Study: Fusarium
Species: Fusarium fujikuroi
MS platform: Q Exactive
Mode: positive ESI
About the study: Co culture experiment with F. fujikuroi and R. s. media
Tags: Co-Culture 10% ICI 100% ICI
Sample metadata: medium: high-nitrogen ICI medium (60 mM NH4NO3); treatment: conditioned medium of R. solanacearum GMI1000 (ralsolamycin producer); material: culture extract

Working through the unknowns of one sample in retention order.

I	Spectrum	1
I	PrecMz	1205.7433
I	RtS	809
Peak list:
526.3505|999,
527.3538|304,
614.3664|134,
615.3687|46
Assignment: Tentative composition C66H106N2NaO16+. Another ion of the same compound would help confirm this. Some main peaks are unassigned, so the spectrum may be mixed.

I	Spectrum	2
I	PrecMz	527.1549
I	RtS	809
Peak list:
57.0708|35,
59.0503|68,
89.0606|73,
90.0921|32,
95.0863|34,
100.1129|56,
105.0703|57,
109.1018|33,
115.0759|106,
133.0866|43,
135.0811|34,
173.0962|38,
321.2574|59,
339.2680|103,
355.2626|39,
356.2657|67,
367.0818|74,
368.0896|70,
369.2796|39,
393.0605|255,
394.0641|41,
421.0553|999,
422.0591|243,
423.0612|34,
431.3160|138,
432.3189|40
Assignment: Fragments with one fitting formula: 115.0759 C6H11O2+, 105.0703 C8H9+, 100.1129 C6H14N+, 89.0606 C4H9O2+.

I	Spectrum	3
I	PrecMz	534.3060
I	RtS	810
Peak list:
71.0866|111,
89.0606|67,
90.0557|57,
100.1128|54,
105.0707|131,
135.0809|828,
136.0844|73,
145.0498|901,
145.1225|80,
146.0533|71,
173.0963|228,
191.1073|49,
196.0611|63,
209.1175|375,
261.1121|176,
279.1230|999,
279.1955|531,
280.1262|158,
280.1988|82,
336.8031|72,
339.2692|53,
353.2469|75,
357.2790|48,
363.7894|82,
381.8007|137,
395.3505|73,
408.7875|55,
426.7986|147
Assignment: Fragments with one fitting formula: 135.0809 C9H11O+, 105.0707 C8H9+, 100.1128 C6H14N+, 90.0557 C3H8NO2+, 89.0606 C4H9O2+.

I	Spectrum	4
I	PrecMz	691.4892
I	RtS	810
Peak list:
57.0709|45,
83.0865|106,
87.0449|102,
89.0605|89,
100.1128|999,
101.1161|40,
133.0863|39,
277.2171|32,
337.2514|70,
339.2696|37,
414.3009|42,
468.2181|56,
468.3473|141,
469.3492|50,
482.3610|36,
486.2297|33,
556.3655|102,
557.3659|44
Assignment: Fragments with one fitting formula: 100.1128 C6H14N+, 89.0605 C4H9O2+, 87.0449 C4H7O2+, 83.0865 C6H11+.

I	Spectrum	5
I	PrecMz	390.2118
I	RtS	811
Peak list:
57.0710|79 <C4H9+>,
71.0866|148 <C5H11+>,
89.0606|36,
97.1020|126 <C7H13+>,
115.0757|44 <C6H11O2+>,
143.0705|37,
149.0236|999 <C8H5O3+>,
150.0270|49,
167.0341|79 <C8H7O4+>
Assignment: Likely formula C18H28O8 ([M+NH4]+, ion C18H32NO8+). Confidence 0.80.

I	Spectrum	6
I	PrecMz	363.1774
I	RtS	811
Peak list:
55.0553|106 <C4H7+>,
57.0711|275,
67.0552|57 <C5H7+>,
69.0709|173 <C5H9+>,
71.0864|240 <C5H11+>,
73.0658|331 <C4H9O+>,
81.0708|73 <C6H9+>,
83.0863|136 <C6H11+>,
85.0654|137 <C5H9O+>,
89.0606|58 <C4H9O2+>,
95.0864|270 <C7H11+>,
97.1020|382 <C7H13+>,
101.0603|402 <C5H9O2+>,
105.0705|420 <C8H9+>,
107.0861|69 <C8H11+>,
109.1020|211 <C8H13+>,
111.0058|154 <C3H4NaO3+>,
115.0758|722 <C6H11O2+>,
115.1124|68 <C7H15O+>,
119.0856|55 <C9H11+>,
123.1171|119 <C9H15+>,
125.0962|61 <C8H13O+>,
141.0522|214 <C5H10NaO3+>,
143.0706|605,
149.1329|166 <C11H17+>,
185.1173|285 <C10H17O3+ loss of C8H11NaO3>,
275.1612|192,
363.1779|999 <C18H28NaO6+ precursor>
Assignment: Likely formula C18H28O6 ([M+Na]+, ion C18H28NaO6+). Confidence 0.76.

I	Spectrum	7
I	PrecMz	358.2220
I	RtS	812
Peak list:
69.0710|234 <C5H9+>,
81.0708|614 <C6H9+>,
83.0864|336 <C6H11+>,
95.0864|999 <C7H11+>,
97.1019|179 <C7H13+>,
105.0705|205 <C8H9+>,
107.0862|329 <C8H11+>,
109.1018|911 <C8H13+>,
121.1017|337 <C9H13+>,
123.1173|207 <C9H15+>,
135.1172|411 <C10H15+>,
143.0706|194,
147.1170|278 <C11H15+>,
149.1328|367 <C11H17+>,
161.1328|310 <C12H17+ loss of C6H15NO6>,
163.1484|280 <C12H19+ loss of C6H13NO6>,
175.1485|239 <C13H19+ loss of C5H13NO6>,
181.1225|265 <C11H17O2+ loss of C7H15NO4>,
195.1380|218 <C12H19O2+ loss of C6H13NO4>,
201.1641|213 <C15H21+ loss of C3H11NO6>,
215.1797|352 <C16H23+ loss of C2H9NO6>,
221.1538|258 <C14H21O2+ loss of C4H11NO4>,
243.2114|172,
247.1694|447 <C16H23O2+ loss of C2H9NO4>,
256.0964|194,
261.1852|345 <C17H25O2+ loss of CH7NO4>,
275.2010|282,
356.2664|383
Assignment: Likely formula C18H28O6 ([M+NH4]+, ion C18H32NO6+). Confidence 0.75.

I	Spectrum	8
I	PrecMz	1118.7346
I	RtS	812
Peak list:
337.2522|90 <C24H33O+>,
355.2633|999 <C24H35O2+>,
356.2666|254,
373.2742|137 <C24H37O3+>,
427.3201|84
Assignment: Likely formula C31H50O8 ([2M+NH4]+, ion C62H104NO16+). Another ion of the same compound would help confirm this. Confidence 0.71.
